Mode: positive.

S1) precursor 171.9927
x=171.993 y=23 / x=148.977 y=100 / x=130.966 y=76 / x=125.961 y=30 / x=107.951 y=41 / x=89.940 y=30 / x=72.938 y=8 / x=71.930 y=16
Likely inorganic or metal-containing ion. Retention time: 372 s.

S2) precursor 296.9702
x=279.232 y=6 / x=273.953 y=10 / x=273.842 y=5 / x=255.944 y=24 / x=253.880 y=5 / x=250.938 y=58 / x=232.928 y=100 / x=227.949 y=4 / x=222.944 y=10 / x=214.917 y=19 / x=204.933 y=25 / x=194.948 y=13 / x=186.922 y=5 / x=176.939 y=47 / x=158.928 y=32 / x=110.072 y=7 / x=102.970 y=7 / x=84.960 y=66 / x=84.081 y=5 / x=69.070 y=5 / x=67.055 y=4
Likely inorganic or metal-containing ion. Retention time: 373 s.

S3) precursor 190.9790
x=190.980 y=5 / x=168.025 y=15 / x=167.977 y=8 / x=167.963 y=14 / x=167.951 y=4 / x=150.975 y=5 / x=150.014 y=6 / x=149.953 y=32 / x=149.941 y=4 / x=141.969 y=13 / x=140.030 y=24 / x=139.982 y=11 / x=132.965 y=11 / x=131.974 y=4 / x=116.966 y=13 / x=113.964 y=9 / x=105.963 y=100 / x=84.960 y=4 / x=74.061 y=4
Likely inorganic or metal-containing ion. Retention time: 373 s.

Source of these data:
Species: Golden Syrian hamster
Instrument: Q Exactive Plus
Sample metadata: health: uninfected; treatment: no antibiotics; material: spleen; method: C8 column, positive mode, Q Exactive Plus
Study: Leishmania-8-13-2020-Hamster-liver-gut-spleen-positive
